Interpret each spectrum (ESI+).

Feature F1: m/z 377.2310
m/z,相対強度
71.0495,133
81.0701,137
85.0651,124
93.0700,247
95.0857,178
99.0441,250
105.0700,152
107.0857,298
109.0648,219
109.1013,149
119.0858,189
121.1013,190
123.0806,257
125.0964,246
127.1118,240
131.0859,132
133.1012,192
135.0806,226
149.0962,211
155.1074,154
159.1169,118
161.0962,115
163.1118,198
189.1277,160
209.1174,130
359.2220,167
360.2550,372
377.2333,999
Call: Ion C22H33O5+, likely [M+H]+ of C22H32O5; structure open. (p = 0.85). Retention time: 4.1 min.
Peak assignments: 71.0495 C4H7O+ | 81.0701 C6H9+ | 85.0651 C5H9O+ | 93.0700 C7H9+ | 95.0857 C7H11+ | 99.0441 C5H7O2+ | 105.0700 C8H9+ | 107.0857 C8H11+ | 109.0648 C7H9O+ | 109.1013 C8H13+ | 119.0858 C9H11+ | 123.0806 C8H11O+ | 127.1118 C8H15O+ | 131.0859 C10H11+ | 133.1012 C10H13+ | 135.0806 C9H11O+ | 149.0962 C10H13O+ | 155.1074 C9H15O2+ | 159.1169 C12H15+ | 161.0962 C11H13O+ | 163.1118 C11H15O+ | 189.1277 C13H17O+ | 209.1174 C12H17O3+ | 359.2220 C22H31O4+ loss of H2O | 377.2333 precursor

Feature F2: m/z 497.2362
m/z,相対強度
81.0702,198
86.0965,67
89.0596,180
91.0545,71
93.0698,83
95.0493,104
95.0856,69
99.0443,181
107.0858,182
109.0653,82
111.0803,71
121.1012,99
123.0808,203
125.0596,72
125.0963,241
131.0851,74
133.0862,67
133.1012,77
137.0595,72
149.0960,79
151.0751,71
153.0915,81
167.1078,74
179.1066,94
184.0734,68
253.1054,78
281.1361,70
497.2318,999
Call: Fragments with one fitting formula: 133.1012 C10H13+, 133.0862 C6H13O3+, 131.0851 C10H11+, 123.0808 C8H11O+, 109.0653 C7H9O+, 107.0858 C8H11+, 99.0443 C5H7O2+, 95.0856 C7H11+, 95.0493 C6H7O+, 93.0698 C7H9+, 91.0545 C7H7+, 89.0596 C4H9O2+, 86.0965 C5H12N+, 81.0702 C6H9+. Often a marker: 133.0862 (polyethylene glycol unit), 91.0545 (benzyl or tropylium), 89.0596 (polyethylene glycol unit); isomers are possible. Formula: undetermined. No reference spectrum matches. Retention time: 4.1 min.

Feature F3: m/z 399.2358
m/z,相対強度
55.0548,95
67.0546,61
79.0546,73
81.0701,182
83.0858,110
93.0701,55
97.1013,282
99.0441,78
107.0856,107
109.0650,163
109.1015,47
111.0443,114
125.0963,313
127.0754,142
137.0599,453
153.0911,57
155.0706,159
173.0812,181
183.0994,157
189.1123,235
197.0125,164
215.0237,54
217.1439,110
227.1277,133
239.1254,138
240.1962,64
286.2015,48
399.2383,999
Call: Fragments with one fitting formula: 155.0706 C8H11O3+, 127.0754 C7H11O2+, 111.0443 C6H7O2+, 109.1015 C8H13+, 109.0650 C7H9O+, 107.0856 C8H11+, 99.0441 C5H7O2+, 97.1013 C7H13+, 93.0701 C7H9+, 83.0858 C6H11+, 81.0701 C6H9+, 79.0546 C6H7+, 67.0546 C5H7+, 55.0548 C4H7+. Candidate ion formulas, none certain: C19H36NaO7+ (95% of fragment height); C21H35O7+ (85% of fragment height). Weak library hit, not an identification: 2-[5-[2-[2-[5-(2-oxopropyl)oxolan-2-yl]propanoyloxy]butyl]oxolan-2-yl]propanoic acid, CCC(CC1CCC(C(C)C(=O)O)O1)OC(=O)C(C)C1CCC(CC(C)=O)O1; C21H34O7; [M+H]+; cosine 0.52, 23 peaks. Retention time: 4.1 min.

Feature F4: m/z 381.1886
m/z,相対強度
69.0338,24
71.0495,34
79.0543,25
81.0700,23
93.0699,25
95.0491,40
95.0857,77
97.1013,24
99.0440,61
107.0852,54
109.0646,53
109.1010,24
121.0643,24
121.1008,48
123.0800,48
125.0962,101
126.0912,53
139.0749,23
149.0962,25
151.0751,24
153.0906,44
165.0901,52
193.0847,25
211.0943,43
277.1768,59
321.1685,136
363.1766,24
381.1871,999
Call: Losses from the precursor: C2H4O2 to 321.1685. Fragments with one fitting formula: 149.0962 C10H13O+, 109.1010 C8H13+, 107.0852 C8H11+, 97.1013 C7H13+, 95.0857 C7H11+, 93.0699 C7H9+, 81.0700 C6H9+, 79.0543 C6H7+, 71.0495 C4H7O+, 69.0338 C4H5O+. Formula: undetermined. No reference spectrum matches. Retention time: 4.1 min.

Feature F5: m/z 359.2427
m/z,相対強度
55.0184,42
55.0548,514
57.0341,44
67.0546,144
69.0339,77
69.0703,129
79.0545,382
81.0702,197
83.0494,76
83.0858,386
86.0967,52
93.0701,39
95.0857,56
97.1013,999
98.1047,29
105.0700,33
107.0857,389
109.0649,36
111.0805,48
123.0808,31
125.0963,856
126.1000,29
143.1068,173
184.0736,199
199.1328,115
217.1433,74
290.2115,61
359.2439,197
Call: Ion formula probably C19H35O6+. This ion alone may not settle the call. (p = 0.69). Retention time: 4.2 min.
Peak assignments: 55.0184 C3H3O+ | 55.0548 C4H7+ | 57.0341 C3H5O+ | 67.0546 C5H7+ | 69.0339 C4H5O+ | 69.0703 C5H9+ | 79.0545 C6H7+ | 81.0702 C6H9+ | 83.0494 C5H7O+ | 83.0858 C6H11+ | 95.0857 C7H11+ | 97.1013 C7H13+ | 107.0857 C8H11+ | 111.0805 C7H11O+ | 143.1068 C8H15O2+ | 184.0736 C9H12O4+• | 199.1328 C11H19O3+ | 217.1433 C11H21O4+ | 359.2439 precursor

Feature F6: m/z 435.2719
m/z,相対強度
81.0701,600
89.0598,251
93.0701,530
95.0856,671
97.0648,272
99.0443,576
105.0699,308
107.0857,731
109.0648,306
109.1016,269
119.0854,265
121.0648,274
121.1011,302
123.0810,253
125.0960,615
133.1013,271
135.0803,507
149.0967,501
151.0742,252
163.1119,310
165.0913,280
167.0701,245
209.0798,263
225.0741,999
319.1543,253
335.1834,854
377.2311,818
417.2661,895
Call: Ion formula C25H39O6+; adduct and structure open. This scan alone may not settle the call. (p = 0.95). Retention time: 4.2 min.
Peak assignments: 81.0701 C6H9+ | 93.0701 C7H9+ | 95.0856 C7H11+ | 97.0648 C6H9O+ | 99.0443 C5H7O2+ | 105.0699 C8H9+ | 107.0857 C8H11+ | 109.0648 C7H9O+ | 109.1016 C8H13+ | 119.0854 C9H11+ | 121.0648 C8H9O+ | 123.0810 C8H11O+ | 133.1013 C10H13+ | 135.0803 C9H11O+ | 149.0967 C10H13O+ | 163.1119 C11H15O+ | 165.0913 C10H13O2+ | 167.0701 C9H11O3+ | 319.1543 C18H23O5+ | 377.2311 C22H33O5+ loss of C3H6O | 417.2661 C25H37O5+ loss of H2O

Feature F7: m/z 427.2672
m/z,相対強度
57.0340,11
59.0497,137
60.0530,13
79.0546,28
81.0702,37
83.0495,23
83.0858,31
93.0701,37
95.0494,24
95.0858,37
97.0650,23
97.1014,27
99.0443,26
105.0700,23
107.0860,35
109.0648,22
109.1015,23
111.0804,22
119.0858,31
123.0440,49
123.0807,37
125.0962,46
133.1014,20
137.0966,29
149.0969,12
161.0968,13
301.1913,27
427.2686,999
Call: Fragments with one fitting formula: 149.0969 C10H13O+, 137.0966 C9H13O+, 133.1014 C10H13+, 123.0807 C8H11O+, 119.0858 C9H11+, 109.1015 C8H13+, 109.0648 C7H9O+, 107.0860 C8H11+, 105.0700 C8H9+, 99.0443 C5H7O2+, 97.1014 C7H13+, 97.0650 C6H9O+, 95.0858 C7H11+, 95.0494 C6H7O+, 93.0701 C7H9+, 83.0858 C6H11+, 83.0495 C5H7O+, 81.0702 C6H9+, 79.0546 C6H7+, 59.0497 C3H7O+, 57.0340 C3H5O+. Candidate ion formulas, none certain: C23H39O7+ (96% of fragment height). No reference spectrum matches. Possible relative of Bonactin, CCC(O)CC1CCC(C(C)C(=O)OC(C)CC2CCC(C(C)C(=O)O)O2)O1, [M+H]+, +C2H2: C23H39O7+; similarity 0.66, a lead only. Retention time: 4.2 min.

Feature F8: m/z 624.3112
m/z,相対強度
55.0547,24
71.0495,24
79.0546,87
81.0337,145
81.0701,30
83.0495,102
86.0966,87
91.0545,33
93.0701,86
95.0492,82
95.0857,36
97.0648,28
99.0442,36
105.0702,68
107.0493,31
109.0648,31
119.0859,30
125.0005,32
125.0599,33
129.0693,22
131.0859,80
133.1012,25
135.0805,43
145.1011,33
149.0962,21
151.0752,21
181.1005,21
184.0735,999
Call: Fragments with one fitting formula: 131.0859 C10H11+, 105.0702 C8H9+, 95.0492 C6H7O+, 93.0701 C7H9+, 86.0966 C5H12N+, 83.0495 C5H7O+, 81.0337 C5H5O+, 79.0546 C6H7+. Formula: undetermined. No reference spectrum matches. Retention time: 4.2 min.

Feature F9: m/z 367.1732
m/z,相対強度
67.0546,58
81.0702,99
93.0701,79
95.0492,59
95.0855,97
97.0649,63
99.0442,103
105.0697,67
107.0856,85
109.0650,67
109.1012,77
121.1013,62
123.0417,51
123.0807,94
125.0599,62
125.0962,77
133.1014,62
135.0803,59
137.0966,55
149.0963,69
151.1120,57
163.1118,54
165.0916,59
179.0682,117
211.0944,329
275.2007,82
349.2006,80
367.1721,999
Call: Ion formula probably C17H28NaO7+. This ion alone may not settle the call. (p = 0.62). Retention time: 4.2 min.
Peak assignments: 67.0546 C5H7+ | 81.0702 C6H9+ | 93.0701 C7H9+ | 95.0492 C6H7O+ | 95.0855 C7H11+ | 97.0649 C6H9O+ | 99.0442 C5H7O2+ | 105.0697 C8H9+ | 107.0856 C8H11+ | 109.0650 C7H9O+ | 109.1012 C8H13+ | 123.0417 C5H8NaO2+ | 123.0807 C8H11O+ | 125.0599 C7H9O2+ | 133.1014 C10H13+ | 135.0803 C9H11O+ | 137.0966 C9H13O+ | 149.0963 C10H13O+ | 151.1120 C10H15O+ | 163.1118 C11H15O+ | 165.0916 C10H13O2+ | 179.0682 C8H12NaO3+ | 211.0944 C9H16NaO4+ | 367.1721 precursor

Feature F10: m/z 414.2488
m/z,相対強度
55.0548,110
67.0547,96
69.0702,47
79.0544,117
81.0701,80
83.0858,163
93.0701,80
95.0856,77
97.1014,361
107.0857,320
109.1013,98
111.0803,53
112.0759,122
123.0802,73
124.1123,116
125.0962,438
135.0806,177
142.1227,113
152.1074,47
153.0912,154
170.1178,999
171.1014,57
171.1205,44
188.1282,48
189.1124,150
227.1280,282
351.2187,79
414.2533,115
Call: Candidate ion formulas, none certain: C21H36NO7+ (100% of fragment height). Under C21H36NO7+: peaks explained: 351.2187 C20H31O5+, 227.1280 C12H19O4+, 189.1124 C9H17O4+, 188.1282 C9H18NO3+, 171.1014 C9H15O3+, 170.1178 C9H16NO2+, 153.0912 C9H13O2+, 152.1074 C9H14NO+, 135.0806 C9H11O+, 123.0802 C8H11O+, 111.0803 C7H11O+, 109.1013 C8H13+, 107.0857 C8H11+, 97.1014 C7H13+, 95.0856 C7H11+, 93.0701 C7H9+, 83.0858 C6H11+, 81.0701 C6H9+, 79.0544 C6H7+, 69.0702 C5H9+, 67.0547 C5H7+, 55.0548 C4H7+. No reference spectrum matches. Retention time: 4.2 min.

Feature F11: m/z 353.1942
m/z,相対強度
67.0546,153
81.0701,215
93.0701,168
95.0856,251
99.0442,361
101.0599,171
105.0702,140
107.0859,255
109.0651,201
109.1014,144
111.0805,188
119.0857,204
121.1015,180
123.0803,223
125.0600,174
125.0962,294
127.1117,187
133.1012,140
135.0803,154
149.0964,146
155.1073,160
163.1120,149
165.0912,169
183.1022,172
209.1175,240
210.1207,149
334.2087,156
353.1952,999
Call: Ion C19H29O6+, likely [M+H]+ of C19H28O6; structure open. (p = 0.73). Retention time: 4.2 min.
Peak assignments: 67.0546 C5H7+ | 81.0701 C6H9+ | 93.0701 C7H9+ | 95.0856 C7H11+ | 99.0442 C5H7O2+ | 101.0599 C5H9O2+ | 105.0702 C8H9+ | 107.0859 C8H11+ | 109.0651 C7H9O+ | 109.1014 C8H13+ | 111.0805 C7H11O+ | 119.0857 C9H11+ | 123.0803 C8H11O+ | 125.0600 C7H9O2+ | 127.1117 C8H15O+ | 133.1012 C10H13+ | 135.0803 C9H11O+ | 149.0964 C10H13O+ | 155.1073 C9H15O2+ | 163.1120 C11H15O+ | 165.0912 C10H13O2+ | 183.1022 C10H15O3+ | 209.1175 C12H17O3+ | 353.1952 precursor

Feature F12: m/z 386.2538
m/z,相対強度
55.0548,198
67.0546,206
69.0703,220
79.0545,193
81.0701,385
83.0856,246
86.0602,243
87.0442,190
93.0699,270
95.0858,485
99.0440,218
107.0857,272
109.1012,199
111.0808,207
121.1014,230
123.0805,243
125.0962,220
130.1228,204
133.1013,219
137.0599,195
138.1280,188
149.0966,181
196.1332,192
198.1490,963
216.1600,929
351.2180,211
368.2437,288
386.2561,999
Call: Ion formula C20H36NO6+; adduct and structure open. This scan alone may not settle the call. (p = 0.95). Retention time: 4.2 min.
Peak assignments: 55.0548 C4H7+ | 67.0546 C5H7+ | 69.0703 C5H9+ | 79.0545 C6H7+ | 81.0701 C6H9+ | 83.0856 C6H11+ | 87.0442 C4H7O2+ | 93.0699 C7H9+ | 95.0858 C7H11+ | 99.0440 C5H7O2+ | 107.0857 C8H11+ | 109.1012 C8H13+ | 111.0808 C7H11O+ | 123.0805 C8H11O+ | 133.1013 C10H13+ | 137.0599 C8H9O2+ | 149.0966 C10H13O+ | 196.1332 C11H18NO2+ | 198.1490 C11H20NO2+ | 216.1600 C11H22NO3+ | 351.2180 C20H31O5+ loss of H2O + NH3 | 368.2437 C20H34NO5+ loss of H2O | 386.2561 precursor

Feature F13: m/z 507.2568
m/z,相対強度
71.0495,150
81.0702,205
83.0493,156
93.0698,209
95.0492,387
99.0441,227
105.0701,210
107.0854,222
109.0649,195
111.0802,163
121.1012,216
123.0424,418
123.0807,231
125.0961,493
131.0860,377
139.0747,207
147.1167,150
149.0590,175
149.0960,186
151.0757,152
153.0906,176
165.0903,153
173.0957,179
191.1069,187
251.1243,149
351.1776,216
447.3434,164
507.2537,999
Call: Fragments with one fitting formula: 147.1167 C11H15+, 131.0860 C10H11+, 123.0807 C8H11O+, 109.0649 C7H9O+, 107.0854 C8H11+, 105.0701 C8H9+, 99.0441 C5H7O2+, 95.0492 C6H7O+, 93.0698 C7H9+, 83.0493 C5H7O+, 81.0702 C6H9+, 71.0495 C4H7O+. Formula: undetermined. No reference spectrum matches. Retention time: 4.2 min.

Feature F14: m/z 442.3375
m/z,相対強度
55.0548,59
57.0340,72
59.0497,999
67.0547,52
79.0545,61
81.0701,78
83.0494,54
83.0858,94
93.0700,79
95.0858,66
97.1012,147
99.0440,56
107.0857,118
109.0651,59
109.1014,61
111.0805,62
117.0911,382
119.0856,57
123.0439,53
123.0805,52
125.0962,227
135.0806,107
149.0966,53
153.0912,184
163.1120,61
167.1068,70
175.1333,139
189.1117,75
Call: [M+NH4]+ of C21H44O8; best candidate, uncertain: PPG (7), CC(O)COC(C)COC(C)COC(C)COC(C)COC(C)COC(C)CO. Likely class: Organooxygen compounds. (p = 0.68). Retention time: 4.2 min.
Peak assignments: 55.0548 C4H7+ | 57.0340 C3H5O+ | 59.0497 C3H7O+ | 67.0547 C5H7+ | 79.0545 C6H7+ | 81.0701 C6H9+ | 83.0494 C5H7O+ | 83.0858 C6H11+ | 93.0700 C7H9+ | 95.0858 C7H11+ | 97.1012 C7H13+ | 99.0440 C5H7O2+ | 107.0857 C8H11+ | 109.0651 C7H9O+ | 109.1014 C8H13+ | 111.0805 C7H11O+ | 117.0911 C6H13O2+ | 119.0856 C9H11+ | 123.0439 C7H7O2+ | 123.0805 C8H11O+ | 135.0806 C9H11O+ | 149.0966 C10H13O+ | 153.0912 C9H13O2+ | 163.1120 C11H15O+ | 167.1068 C10H15O2+ | 175.1333 C9H19O3+ | 189.1117 C9H17O4+
Possible structures for C21H44O8 [M+NH4]+ (probability): PPG (7), CC(O)COC(C)COC(C)COC(C)COC(C)COC(C)COC(C)CO: 0.68 | CC(O)COCC(C)OCC(C)OCC(C)OCC(C)OCC(C)OCC(C)O: 0.05 | other: 0.27

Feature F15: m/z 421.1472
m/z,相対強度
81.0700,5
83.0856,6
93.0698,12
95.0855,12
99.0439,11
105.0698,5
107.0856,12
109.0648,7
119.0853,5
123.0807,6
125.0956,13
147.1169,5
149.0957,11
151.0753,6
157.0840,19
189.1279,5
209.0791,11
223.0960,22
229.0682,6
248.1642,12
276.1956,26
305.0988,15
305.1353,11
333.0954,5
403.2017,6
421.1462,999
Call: Ion formula probably C19H26NaO9+. This scan alone may not settle the call. (p = 0.78). Retention time: 4.2 min.
Peak assignments: 81.0700 C6H9+ | 83.0856 C6H11+ | 93.0698 C7H9+ | 95.0855 C7H11+ | 99.0439 C5H7O2+ | 105.0698 C8H9+ | 107.0856 C8H11+ | 109.0648 C7H9O+ | 119.0853 C9H11+ | 123.0807 C8H11O+ | 147.1169 C11H15+ | 149.0957 C10H13O+ | 151.0753 C9H11O2+ | 157.0840 C6H14NaO3+ | 189.1279 C13H17O+ | 209.0791 C9H14NaO4+ | 223.0960 C12H15O4+ | 229.0682 C8H14NaO6+ | 305.0988 C14H18NaO6+ | 305.1353 C15H22NaO5+ | 333.0954 C15H18NaO7+ loss of C4H8O2 | 421.1462 precursor

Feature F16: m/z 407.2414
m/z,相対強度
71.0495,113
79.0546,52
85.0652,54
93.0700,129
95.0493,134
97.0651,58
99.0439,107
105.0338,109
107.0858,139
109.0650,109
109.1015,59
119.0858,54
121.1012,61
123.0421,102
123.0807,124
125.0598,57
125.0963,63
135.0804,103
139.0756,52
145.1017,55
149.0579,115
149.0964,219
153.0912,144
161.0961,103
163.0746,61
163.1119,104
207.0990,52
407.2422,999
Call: Ion formula probably C23H35O6+. (p = 0.57). Retention time: 4.2 min.
Peak assignments: 71.0495 C4H7O+ | 79.0546 C6H7+ | 85.0652 C5H9O+ | 93.0700 C7H9+ | 95.0493 C6H7O+ | 97.0651 C6H9O+ | 99.0439 C5H7O2+ | 105.0338 C7H5O+ | 107.0858 C8H11+ | 109.0650 C7H9O+ | 109.1015 C8H13+ | 119.0858 C9H11+ | 123.0807 C8H11O+ | 125.0598 C7H9O2+ | 135.0804 C9H11O+ | 139.0756 C8H11O2+ | 145.1017 C11H13+ | 149.0964 C10H13O+ | 153.0912 C9H13O2+ | 161.0961 C11H13O+ | 163.0746 C10H11O2+ | 163.1119 C11H15O+ | 407.2422 precursor

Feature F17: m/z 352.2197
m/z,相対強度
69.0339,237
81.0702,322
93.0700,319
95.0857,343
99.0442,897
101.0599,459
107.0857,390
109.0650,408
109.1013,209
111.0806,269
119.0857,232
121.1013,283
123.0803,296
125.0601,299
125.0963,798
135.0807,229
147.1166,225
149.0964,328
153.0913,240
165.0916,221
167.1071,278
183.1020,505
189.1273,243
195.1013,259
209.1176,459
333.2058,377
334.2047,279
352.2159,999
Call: Ion formula probably C20H31O5+. What was isolated is the M+1 isotope of that ion. (p = 0.51). Retention time: 4.2 min.

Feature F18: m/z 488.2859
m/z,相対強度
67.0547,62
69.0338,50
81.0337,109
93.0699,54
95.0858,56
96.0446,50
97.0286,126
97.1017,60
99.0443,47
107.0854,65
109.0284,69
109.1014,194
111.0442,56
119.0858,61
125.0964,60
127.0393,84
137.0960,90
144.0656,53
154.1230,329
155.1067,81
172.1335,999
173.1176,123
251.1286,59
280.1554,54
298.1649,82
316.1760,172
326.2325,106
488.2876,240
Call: Losses from the precursor: C6H10O5 to 326.2325. Candidate ion formulas, none certain: C24H42NO9+ (100% of fragment height). Under C24H42NO9+: fragment formulas: 326.2325 C18H32NO4+, 316.1760 C15H26NO6+, 298.1649 C15H24NO5+, 280.1554 C15H22NO4+, 251.1286 C14H19O4+, 173.1176 C9H17O3+, 172.1335 C9H18NO2+, 155.1067 C9H15O2+, 154.1230 C9H16NO+, 137.0960 C9H13O+, 127.0393 C6H7O3+, 119.0858 C9H11+, 111.0442 C6H7O2+, 109.1014 C8H13+, 109.0284 C6H5O2+, 107.0854 C8H11+, 99.0443 C5H7O2+, 97.1017 C7H13+, 97.0286 C5H5O2+, 95.0858 C7H11+, 93.0699 C7H9+, 81.0337 C5H5O+, 69.0338 C4H5O+, 67.0547 C5H7+. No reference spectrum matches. Retention time: 4.2 min.

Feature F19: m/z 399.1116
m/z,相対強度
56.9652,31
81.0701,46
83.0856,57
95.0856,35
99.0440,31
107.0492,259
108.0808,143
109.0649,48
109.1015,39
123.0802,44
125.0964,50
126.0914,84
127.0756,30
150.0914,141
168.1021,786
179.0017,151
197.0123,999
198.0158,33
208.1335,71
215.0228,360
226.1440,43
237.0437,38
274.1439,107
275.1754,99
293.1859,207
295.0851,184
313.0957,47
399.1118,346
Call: Fragments with one fitting formula: 150.0914 C9H12NO+, 126.0914 C7H12NO+, 108.0808 C7H10N+, 107.0492 C7H7O+, 83.0856 C6H11+. Candidate ion formulas, none certain: C19H19N4O4S+ (87% of fragment height). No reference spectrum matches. Retention time: 4.2 min.

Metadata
Organism or sample type: Homo sapiens
Instrument: Q Exactive
Swab type: S3
Method: C18 RP-UHPLC Q Exactive positive
Extract: 90% ethanol
Material: feces
Study: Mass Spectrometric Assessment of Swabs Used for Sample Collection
